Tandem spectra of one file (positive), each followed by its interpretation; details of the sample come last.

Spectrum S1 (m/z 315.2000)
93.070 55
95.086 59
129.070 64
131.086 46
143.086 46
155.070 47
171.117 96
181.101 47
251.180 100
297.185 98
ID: Small ions: 155.070 C8H11O3+, 95.086 C7H11+, 93.070 C7H9+. Retention 9.7 min.

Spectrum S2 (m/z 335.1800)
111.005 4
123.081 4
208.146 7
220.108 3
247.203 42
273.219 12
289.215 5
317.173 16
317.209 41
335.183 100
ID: Small ions: 123.081 C8H11O+. Retention 9.7 min.

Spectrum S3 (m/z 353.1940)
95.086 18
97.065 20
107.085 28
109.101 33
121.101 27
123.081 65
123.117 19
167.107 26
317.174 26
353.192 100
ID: Ion formula probably C17H30NaO6+. This ion alone may not settle the call. (p = 0.75). Retention 9.7 min.
Fragment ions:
353.192 = C17H30NaO6+ (precursor)
167.107 = C10H15O2+
123.117 = C9H15+
123.081 = C8H11O+
121.101 = C9H13+
109.101 = C8H13+
107.085 = C8H11+
97.065 = C6H9O+
95.086 = C7H11+

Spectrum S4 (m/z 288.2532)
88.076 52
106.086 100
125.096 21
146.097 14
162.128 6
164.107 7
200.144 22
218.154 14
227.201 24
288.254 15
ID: [M+H]+ of C16H33NO3; a weak lead is Lauryl diethanolamide, CCCCCCCCCCCC(=O)N(CCO)CCO or something close to it. Class: Fatty Acyls. (p = 0.67). Retention 9.7 min.
Chance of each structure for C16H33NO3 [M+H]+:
Lauryl diethanolamide, CCCCCCCCCCCC(=O)N(CCO)CCO: 0.67
none of these: 0.33
Fragment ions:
288.254 = C16H34NO3+ (precursor)
227.201 = C14H27O2+ loss of C2H7NO
125.096 = C8H13O+
106.086 = C4H12NO2+
88.076 = C4H10NO+

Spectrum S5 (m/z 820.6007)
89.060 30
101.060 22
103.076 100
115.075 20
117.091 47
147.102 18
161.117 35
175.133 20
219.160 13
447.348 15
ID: Ion formula probably C40H86NO15+. (p = 0.53). Retention 9.8 min.
Chance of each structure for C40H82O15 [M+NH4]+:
CC(CO)OCC(C)OCC(C)OCC(C)OCC(C)OCC(C)OCC(C)OCC(C)OCC(C)OCC(C)OCC(C)OCC(C)OCCOCCO (in silico): 0.10
none of these: 0.90
Fragment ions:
447.348 = C28H47O4+
219.160 = C11H23O4+
175.133 = C9H19O3+
161.117 = C8H17O3+
147.102 = C7H15O3+
117.091 = C6H13O2+
115.075 = C6H11O2+
103.076 = C5H11O2+
101.060 = C5H9O2+
89.060 = C4H9O2+

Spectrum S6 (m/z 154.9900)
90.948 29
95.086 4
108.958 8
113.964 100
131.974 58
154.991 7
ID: Reads as iron adduct ion (FeC4H7N2O+). (p = 0.92). Retention 9.8 min.

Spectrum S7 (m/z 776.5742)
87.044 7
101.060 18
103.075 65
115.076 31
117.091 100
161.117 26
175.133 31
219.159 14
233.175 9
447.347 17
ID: Likely formula C38H78O14 ([M+NH4]+, ion C38H82NO14+). (p = 0.78). Retention 9.8 min.
Chance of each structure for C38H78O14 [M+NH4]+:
CCOCC(O)COC(C)COC(C)COC(C)COC(C)COC(C)COC(C)COC(C)COC(C)COC(C)COC(C)COC(C)CO: 0.13
CC(O)COC(C)COC(C)COC(C)COC(C)COC(C)COC(C)COC(C)COC(C)COC(C)COC(C)COC(C)COCCO (in silico): 0.08
CC(CO)OCC(C)OCC(C)OCC(C)OCC(C)OCC(C)OCC(C)OCC(C)OCC(C)OCC(C)OCC(C)OCC(C)OCCO (in silico): 0.06
none of these: 0.73
Fragment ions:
233.175 = C12H25O4+
219.159 = C11H23O4+
175.133 = C9H19O3+
161.117 = C8H17O3+
117.091 = C6H13O2+
115.076 = C6H11O2+
103.075 = C5H11O2+
101.060 = C5H9O2+
87.044 = C4H7O2+

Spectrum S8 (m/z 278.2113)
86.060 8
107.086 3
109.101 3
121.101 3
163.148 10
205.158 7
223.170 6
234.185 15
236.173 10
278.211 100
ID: Ion formula probably C17H28NO2+. (p = 0.87). Retention 9.8 min.
Fragment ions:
278.211 = C17H28NO2+ (precursor)
234.185 = C15H24NO+ loss of C2H4O
223.170 = C14H23O2+ loss of C3H5N
205.158 = C14H21O+ loss of C3H7NO
163.148 = C12H19+
121.101 = C9H13+
109.101 = C8H13+
107.086 = C8H11+
86.060 = C4H8NO+

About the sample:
Species: Pseudo-nitzschia multiseries
MS platform: Q-Exactive
Extract: filtered (DOM)
Material: culture dissolved organic matter
Title: Pseudonitzschia Metabolomes
Tags: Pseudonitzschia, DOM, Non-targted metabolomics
